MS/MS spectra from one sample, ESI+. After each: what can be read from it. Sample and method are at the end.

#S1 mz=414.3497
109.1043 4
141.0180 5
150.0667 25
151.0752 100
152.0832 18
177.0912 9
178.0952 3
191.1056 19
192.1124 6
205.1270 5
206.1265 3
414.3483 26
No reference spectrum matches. Candidate ion formulas, none certain: C24H49NO2P+ (score 0.17, explains 45%). Observed at 10.5 min.

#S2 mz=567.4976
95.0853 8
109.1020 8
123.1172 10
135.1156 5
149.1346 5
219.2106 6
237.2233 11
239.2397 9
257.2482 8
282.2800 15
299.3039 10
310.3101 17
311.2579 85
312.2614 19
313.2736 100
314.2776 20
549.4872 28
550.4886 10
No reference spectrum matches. Candidate ion formulas, none certain: C35H67O5+ (score 0.95, explains 46%). Top candidate: [M+H]+ of C35H66O5. Assuming C35H67O5+: assigned ions: 549.4872 C35H65O4+, 313.2736 C19H37O3+, 311.2579 C19H35O3+, 257.2482 C16H33O2+, 219.2106 C16H27+, 123.1172 C9H15+, 109.1020 C8H13+, 95.0853 C7H11+. Losses from the precursor: H2O to 549.4872. Observed at 10.5 min.

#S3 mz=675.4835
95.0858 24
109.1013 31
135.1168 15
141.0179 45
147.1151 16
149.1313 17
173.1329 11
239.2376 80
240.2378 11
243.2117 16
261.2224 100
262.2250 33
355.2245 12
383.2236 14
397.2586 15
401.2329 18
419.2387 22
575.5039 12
Ion formula probably C40H67O8+. Observed at 10.6 min.

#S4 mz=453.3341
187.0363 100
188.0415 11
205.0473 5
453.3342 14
Ion formula probably C28H46NaO3+. Estimated probability 0.58. Observed at 10.7 min.
Possible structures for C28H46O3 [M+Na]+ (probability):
Cc1c(O)cc2c(c1C=O)OC(C)(CCCC(C)CCCC(C)CCCC(C)C)CC2 0.11
Cc1cc(O)c(C=O)c2c1OC(C)(CCCC(C)CCCC(C)CCCC(C)C)CC2 0.10
CC(=O)c1c(O)ccc2c1OC(C)(CCCC(C)CCCC(C)CCCC(C)C)CC2 0.06
CC(=O)c1cc2c(cc1O)OC(C)(CCCC(C)CCCC(C)CCCC(C)C)CC2 0.04
something else 0.69
Peak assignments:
187.0363 C9H8NaO3+
453.3342 precursor

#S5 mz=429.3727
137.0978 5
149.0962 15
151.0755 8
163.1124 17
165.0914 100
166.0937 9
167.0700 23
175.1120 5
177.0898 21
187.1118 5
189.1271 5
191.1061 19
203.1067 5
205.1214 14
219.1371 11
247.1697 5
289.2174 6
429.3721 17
Ion formula probably C29H49O2+. Estimated probability 0.58. Observed at 10.8 min.
Possible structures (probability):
Cc1c(C)c2c(c(C)c1O)C=CC(C)(CCCC(C)CCCC(C)CCCC(C)C)O2 as [M+H]+ 0.30
Tocopherylquinone, CC1=C(C)C(=O)C(CCC(C)(O)CCCC(C)CCCC(C)CCCC(C)C)=C(C)C1=O as [M+H-H2O]+ 0.07
something else 0.63
Peak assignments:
149.0962 C10H13O+
151.0755 C9H11O2+
163.1124 C11H15O+
165.0914 C10H13O2+
175.1120 C12H15O+
187.1118 C13H15O+
189.1271 C13H17O+
191.1061 C12H15O2+
203.1067 C13H15O2+
205.1214 C13H17O2+
219.1371 C14H19O2+
247.1697 C16H23O2+ loss of C13H26
429.3721 precursor

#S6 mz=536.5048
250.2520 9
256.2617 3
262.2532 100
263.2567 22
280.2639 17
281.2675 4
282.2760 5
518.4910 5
Tentatively the lipid Cer 34:2;O2 (C34H65NO3, [M+H]+). Estimated probability 0.54. Observed at 11.0 min.
Peak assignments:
250.2520 C17H32N+
262.2532 C18H32N+
280.2639 C18H34NO+

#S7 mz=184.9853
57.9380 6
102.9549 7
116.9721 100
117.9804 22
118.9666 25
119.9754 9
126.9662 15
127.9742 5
Likely inorganic or metal-containing ion. Estimated probability 0.80. Observed at 11.4 min.

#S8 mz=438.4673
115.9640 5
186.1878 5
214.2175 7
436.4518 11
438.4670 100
C29H60NO+; most likely C29H59NO as [M+H]+. No structure assigned. Observed at 11.8 min.

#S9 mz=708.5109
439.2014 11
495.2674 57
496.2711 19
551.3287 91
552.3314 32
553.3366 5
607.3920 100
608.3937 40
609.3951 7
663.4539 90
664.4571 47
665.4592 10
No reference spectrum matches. Candidate ion formulas, none certain: C44H71NO4P+ (score 0.10, explains 57%). Losses from the precursor: C2H7N to 663.4539. Observed at 11.8 min.

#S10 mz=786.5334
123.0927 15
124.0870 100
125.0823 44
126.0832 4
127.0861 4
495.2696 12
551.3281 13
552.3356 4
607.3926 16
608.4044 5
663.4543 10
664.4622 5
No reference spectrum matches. Formula: undetermined. Fragments with one fitting formula: 125.0823 C5H9N4+, 124.0870 C6H10N3+. Observed at 11.9 min.

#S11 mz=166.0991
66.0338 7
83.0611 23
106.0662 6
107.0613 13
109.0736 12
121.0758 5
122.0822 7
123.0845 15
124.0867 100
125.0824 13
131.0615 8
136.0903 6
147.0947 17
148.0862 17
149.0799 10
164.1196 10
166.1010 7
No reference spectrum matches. Formula: undetermined. Fragments with one fitting formula: 124.0867 C6H10N3+, 66.0338 C4H4N+. Observed at 13.1 min.

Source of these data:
Source given for the study: food metagenome
Mass spectrometer: maXis
Preparation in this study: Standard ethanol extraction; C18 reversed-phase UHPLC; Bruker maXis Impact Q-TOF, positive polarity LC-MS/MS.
Treatment: raw
Extract: ethanol
Material: galia
Method: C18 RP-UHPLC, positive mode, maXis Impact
Dataset: GFOP - Food - Plate12 fruit vegetable
MassIVE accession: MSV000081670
